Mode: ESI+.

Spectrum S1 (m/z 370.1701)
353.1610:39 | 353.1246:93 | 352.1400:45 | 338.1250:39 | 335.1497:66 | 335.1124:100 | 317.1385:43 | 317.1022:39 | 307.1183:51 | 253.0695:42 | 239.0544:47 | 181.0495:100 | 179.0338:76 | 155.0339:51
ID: Tentative composition C14H28NO10+. This scan alone may not settle the call. Much of the strong signal is not assigned to this ion. RT 237 s.

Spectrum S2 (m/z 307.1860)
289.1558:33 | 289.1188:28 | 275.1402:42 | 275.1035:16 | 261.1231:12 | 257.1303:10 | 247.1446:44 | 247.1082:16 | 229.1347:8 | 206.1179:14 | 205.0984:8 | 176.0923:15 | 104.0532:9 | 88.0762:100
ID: Small ions: 88.0762 C4H10NO+. No formula scored well. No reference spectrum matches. RT 208 s.

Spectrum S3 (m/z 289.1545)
289.1548:100 (C16H21N2O3+ (precursor)) | 257.1284:56 (C15H17N2O2+) | 257.0966:2 | 242.1048:3 | 229.1328:2 | 193.0862:2 (C11H13O3+) | 179.0706:2 (C10H11O3+) | 175.0867:35 (C10H11N2O+) | 165.0905:2 | 151.0753:2 | 133.0646:2 | 105.0701:2 | 95.0497:2 | 93.0703:2
ID: Likely formula C16H20N2O3 ([M+H]+, ion C16H21N2O3+). RT 272 s.

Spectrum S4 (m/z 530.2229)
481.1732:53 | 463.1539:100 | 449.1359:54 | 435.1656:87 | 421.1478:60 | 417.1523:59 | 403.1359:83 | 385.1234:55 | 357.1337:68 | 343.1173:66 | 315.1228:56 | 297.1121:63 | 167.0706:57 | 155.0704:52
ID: Tentative composition C24H36NO12+. RT 406 s.

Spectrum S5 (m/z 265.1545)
265.1553:100 (C14H21N2O3+ (precursor)) | 248.1262:4 | 248.0908:3 | 247.1441:29 (C14H19N2O2+) | 247.1083:22 | 233.1289:9 (C13H17N2O2+) | 233.0926:9 | 229.1345:5 (C14H17N2O+) | 220.0974:3 (C12H14NO3+) | 215.1181:11 (C13H15N2O+) | 206.1176:3 (C12H16NO2+) | 205.1357:3 | 205.0994:4 | 204.1017:4 (C12H14NO2+)
ID: Likely formula C14H20N2O3 ([M+H]+, ion C14H21N2O3+). This scan alone may not settle the call. RT 192 s.

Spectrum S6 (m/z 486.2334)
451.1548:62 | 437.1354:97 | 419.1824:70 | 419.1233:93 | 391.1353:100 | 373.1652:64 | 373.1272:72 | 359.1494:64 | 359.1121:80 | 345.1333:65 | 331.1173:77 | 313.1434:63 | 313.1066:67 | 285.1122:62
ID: Probably not a sample metabolite as such: calcium adduct ion, CaC18H39N4O7Na+. RT 389 s.

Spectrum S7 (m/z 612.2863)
216.1232:9 (C10H18NO4+) | 202.1072:4 (C9H16NO4+) | 184.0969:100 (C9H14NO3+) | 170.0812:39 (C8H12NO3+) | 166.0863:5 (C9H12NO2+) | 152.0707:3 | 142.0863:44 (C7H12NO2+) | 128.0708:17 (C6H10NO2+) | 125.0599:25 (C7H9O2+) | 124.0759:28 (C7H10NO+) | 111.0444:8 (C6H7O2+) | 110.0604:16 (C6H8NO+) | 83.0497:3 | 82.0657:4 (C5H8N+)
ID: Tentative composition C26H46NO15+. RT 274 s.

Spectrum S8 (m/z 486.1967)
451.1492:72 | 437.1349:77 | 419.1733:64 | 419.1232:89 | 391.1384:100 (C20H23O8+) | 377.1199:58 | 373.1652:72 (C21H25O6+) | 373.1275:71 | 359.1500:58 (C20H23O6+) | 359.1124:80 (C19H19O7+) | 345.1335:63 (C19H21O6+) | 331.1178:65 | 313.1072:70 | 285.1127:58
ID: Tentative composition C22H32NO11+. RT 383 s.

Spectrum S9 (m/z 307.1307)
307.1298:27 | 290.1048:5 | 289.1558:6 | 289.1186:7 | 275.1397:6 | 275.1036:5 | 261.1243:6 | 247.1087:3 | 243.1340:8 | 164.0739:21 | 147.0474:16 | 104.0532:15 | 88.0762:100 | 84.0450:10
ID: Small ions: 88.0762 C4H10NO+, 84.0450 C4H6NO+. No formula scored well. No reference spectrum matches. RT 202 s.

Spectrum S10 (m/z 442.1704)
425.1897:57 | 407.1711:100 | 407.1317:63 | 393.1550:73 | 389.1591:82 | 375.1443:96 | 361.1655:57 | 347.1493:93 (C19H23O6+) | 347.1120:65 | 329.1386:91 (C19H21O5+) | 315.1228:70 (C18H19O5+) | 301.1434:61 (C18H21O4+) | 287.1280:69 (C17H19O4+) | 269.1175:57 (C17H17O3+)
ID: Likely formula C20H24O10 ([M+NH4]+, ion C20H28NO10+). RT 361 s.

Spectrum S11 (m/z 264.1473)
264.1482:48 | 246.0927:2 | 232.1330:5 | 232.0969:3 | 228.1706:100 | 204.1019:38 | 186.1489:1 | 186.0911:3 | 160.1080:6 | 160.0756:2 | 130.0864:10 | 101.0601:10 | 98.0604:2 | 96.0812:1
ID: Precursor loses HCl to 228.1706. Small ions: 160.1080 C6H14N3O2+, 130.0864 C6H12NO2+, 101.0601 C5H9O2+. No formula scored well. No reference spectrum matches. RT 314 s.

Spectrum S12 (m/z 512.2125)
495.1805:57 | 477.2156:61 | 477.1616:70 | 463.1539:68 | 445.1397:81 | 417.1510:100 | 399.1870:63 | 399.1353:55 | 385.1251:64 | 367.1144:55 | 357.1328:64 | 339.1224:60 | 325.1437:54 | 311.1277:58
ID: Tentative composition C24H34NO11+. RT 409 s.

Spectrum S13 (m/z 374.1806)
339.1436:69 (C17H23O7+) | 325.1277:100 | 307.1176:82 (C16H19O6+) | 297.1332:49 (C15H21O6+) | 293.1384:40 (C16H21O5+) | 293.1021:42 (C15H17O6+) | 279.1227:97 (C15H19O5+) | 265.1071:63 (C14H17O5+) | 261.1123:59 (C15H17O4+) | 247.0964:78 (C14H15O4+) | 233.1171:50 (C14H17O3+) | 219.1014:71 | 201.0912:39 (C13H13O2+) | 135.0804:65 (C9H11O+)
ID: Ion formula C17H28NO8+; adduct and structure open. RT 385 s.

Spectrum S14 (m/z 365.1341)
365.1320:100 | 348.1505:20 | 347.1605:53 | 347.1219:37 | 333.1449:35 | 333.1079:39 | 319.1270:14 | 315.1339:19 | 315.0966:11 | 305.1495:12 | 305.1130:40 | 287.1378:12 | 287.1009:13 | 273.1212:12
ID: Tentative composition C17H21N2O7+. The call may need more than this one scan. RT 204 s.

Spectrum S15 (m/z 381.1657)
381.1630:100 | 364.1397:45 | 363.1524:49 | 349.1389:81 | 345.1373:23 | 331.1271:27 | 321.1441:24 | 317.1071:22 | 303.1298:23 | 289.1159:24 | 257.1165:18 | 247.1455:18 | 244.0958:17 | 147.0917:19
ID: Tentative composition C18H25N2O7+. RT 251 s.

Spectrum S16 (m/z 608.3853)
196.0974:5 (C10H14NO3+) | 194.0810:8 (C10H12NO3+) | 177.1125:13 (C8H17O4+) | 155.0702:4 | 137.0598:4 (C8H9O2+) | 133.0860:71 (C6H13O3+) | 131.0700:6 (C6H11O3+) | 111.0444:5 (C6H7O2+) | 109.0652:5 (C7H9O+) | 97.0290:4 (C5H5O2+) | 95.0498:5 (C6H7O+) | 89.0602:100 (C4H9O2+) | 87.0446:13 (C4H7O2+) | 83.0498:6 (C5H7O+)
ID: Likely HO-PEG13-OH, OCCOCCOCCOCCOCCOCCOCCOCCOCCOCCOCCOCCOCCO (C26H54O14, [M+NH4]+). RT 278 s.
Possible structures for C26H54O14 [M+NH4]+ (probability): 80% HO-PEG13-OH, OCCOCCOCCOCCOCCOCCOCCOCCOCCOCCOCCOCCOCCO; 20% something else

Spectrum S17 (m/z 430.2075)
395.1717:66 (C20H27O8+) | 395.1332:100 | 381.1177:74 | 377.1602:56 (C20H25O7+) | 367.1387:55 (C18H23O8+) | 363.1445:61 (C19H23O7+) | 363.1074:74 | 349.1281:56 (C18H21O7+) | 335.1494:63 (C18H23O6+) | 335.1125:99 (C17H19O7+) | 317.1386:73 (C18H21O5+) | 317.1020:54 (C17H17O6+) | 303.1231:59 (C17H19O5+) | 289.1074:61
ID: Likely formula C20H28O9 ([M+NH4]+, ion C20H32NO9+). RT 336 s.

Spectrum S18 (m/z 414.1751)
379.1761:100 | 379.1372:71 | 365.1604:77 | 365.1225:86 | 361.1650:60 | 347.1494:86 | 347.1121:60 | 337.1281:72 (C17H21O7+) | 319.1545:84 (C18H23O5+) | 319.1177:86 (C17H19O6+) | 301.1439:82 (C18H21O4+) | 287.1279:56 (C17H19O4+) | 259.0970:74 | 231.1016:58 (C14H15O3+)
ID: Likely formula C19H24O9 ([M+NH4]+, ion C19H28NO9+). RT 394 s.

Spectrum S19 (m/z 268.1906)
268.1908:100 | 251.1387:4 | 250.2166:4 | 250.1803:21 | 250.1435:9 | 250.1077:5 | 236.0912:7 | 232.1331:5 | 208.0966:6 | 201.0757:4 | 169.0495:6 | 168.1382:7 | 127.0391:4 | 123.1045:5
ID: Ion formula C15H26NO3+; adduct and structure open. RT 209 s.

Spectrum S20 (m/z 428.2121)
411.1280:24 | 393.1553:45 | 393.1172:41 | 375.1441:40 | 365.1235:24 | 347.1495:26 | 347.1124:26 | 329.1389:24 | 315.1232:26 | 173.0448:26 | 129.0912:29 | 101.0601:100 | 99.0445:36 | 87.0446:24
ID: Small ions: 129.0912 C7H13O2+, 101.0601 C5H9O2+, 99.0445 C5H7O2+, 87.0446 C4H7O2+. No formula scored well. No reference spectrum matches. RT 263 s.

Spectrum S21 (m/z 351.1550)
351.1547:100 (C17H23N2O6+ (precursor)) | 334.1303:13 (C17H20NO6+) | 333.1421:24 | 323.1603:12 (C16H23N2O5+) | 319.1672:15 | 319.1292:47 (C16H19N2O5+) | 305.1453:9 | 301.1180:14 (C16H17N2O4+) | 291.1337:21 (C15H19N2O4+) | 287.1318:10 | 275.1401:9 (C15H19N2O3+) | 273.1197:11 | 259.1066:13 (C11H17NO6+•) | 199.0426:10
ID: Tentative composition C17H23N2O6+. RT 257 s.

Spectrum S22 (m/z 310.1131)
292.1539:3 | 292.1176:5 | 278.1384:3 | 278.1021:3 | 250.1064:2 | 236.1643:3 | 232.0965:3 | 229.0701:3 | 169.0495:5 (C8H9O4+) | 163.0601:39 (C6H11O5+) | 149.0445:7 (C5H9O5+) | 131.0340:20 (C5H7O4+) | 113.0236:20 (C5H5O3+) | 103.0394:100 (C4H7O3+)
ID: Likely formula C11H16O9 ([M+NH4]+, ion C11H20NO9+). RT 258 s.

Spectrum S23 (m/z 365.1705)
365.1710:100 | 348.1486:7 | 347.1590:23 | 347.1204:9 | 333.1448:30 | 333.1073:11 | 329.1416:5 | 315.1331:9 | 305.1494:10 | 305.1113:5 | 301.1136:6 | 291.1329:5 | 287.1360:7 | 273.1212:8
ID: Ion formula C18H25N2O6+; adduct and structure open. This scan alone may not settle the call. RT 248 s.

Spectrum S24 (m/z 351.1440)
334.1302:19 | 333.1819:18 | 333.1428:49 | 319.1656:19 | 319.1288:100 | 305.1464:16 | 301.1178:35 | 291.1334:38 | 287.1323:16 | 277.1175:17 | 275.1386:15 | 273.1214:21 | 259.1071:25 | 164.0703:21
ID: No formula scored well. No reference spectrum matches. RT 246 s.

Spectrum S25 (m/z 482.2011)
447.2126:78 | 433.1403:100 | 429.1913:68 | 415.1841:87 (C19H29NO9+•) | 415.1370:81 | 387.1811:80 (C22H27O6+) | 387.1433:98 | 373.1271:61 | 369.1714:73 (C22H25O5+) | 355.1545:62 (C21H23O5+) | 355.1174:82 (C20H19O6+) | 341.1382:70 (C20H21O5+) | 327.1593:66 (C20H23O4+) | 327.1230:82
ID: Ion formula C23H32NO10+; adduct and structure open. RT 430 s.

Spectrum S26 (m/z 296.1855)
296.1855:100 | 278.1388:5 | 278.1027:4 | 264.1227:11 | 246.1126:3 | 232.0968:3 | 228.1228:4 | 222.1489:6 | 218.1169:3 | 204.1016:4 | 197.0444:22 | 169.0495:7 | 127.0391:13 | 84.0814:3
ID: Precursor loses C5H8 to 228.1228. Small ions: 127.0391 C6H7O3+, 84.0814 C5H10N+. No formula scored well. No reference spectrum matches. RT 224 s.

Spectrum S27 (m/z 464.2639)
464.2676:100 (C25H38NO7+ (precursor)) | 447.1617:8 | 429.1487:8 | 358.1860:54 (C17H28NO7+) | 234.1489:64 (C14H20NO2+) | 180.1019:9 (C10H14NO2+) | 121.0652:7 (C8H9O+) | 119.0858:11 (C9H11+) | 117.0702:11 (C9H9+) | 101.0601:12 (C5H9O2+) | 100.0761:10 (C5H10NO+) | 95.0497:8 (C6H7O+) | 93.0704:8 (C7H9+) | 91.0548:10 (C7H7+)
ID: Ion formula C25H38NO7+; adduct and structure open. This scan alone may not settle the call. RT 334 s.

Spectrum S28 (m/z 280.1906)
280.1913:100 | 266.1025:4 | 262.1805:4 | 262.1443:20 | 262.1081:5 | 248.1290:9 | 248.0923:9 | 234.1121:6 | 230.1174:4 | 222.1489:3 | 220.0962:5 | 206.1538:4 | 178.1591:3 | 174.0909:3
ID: Tentative composition C16H26NO3+. RT 225 s.

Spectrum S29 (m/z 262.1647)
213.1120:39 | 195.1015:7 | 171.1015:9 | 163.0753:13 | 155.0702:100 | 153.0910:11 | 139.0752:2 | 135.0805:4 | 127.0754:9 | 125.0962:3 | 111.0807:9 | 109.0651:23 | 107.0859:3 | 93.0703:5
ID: Likely formula C12H20O5 ([M+NH4]+, ion C12H24NO5+). Much of the strong signal is not assigned to this ion. RT 390 s.

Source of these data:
Source given for the study: environmental samples
Mass spectrometer: Q Exactive
Sample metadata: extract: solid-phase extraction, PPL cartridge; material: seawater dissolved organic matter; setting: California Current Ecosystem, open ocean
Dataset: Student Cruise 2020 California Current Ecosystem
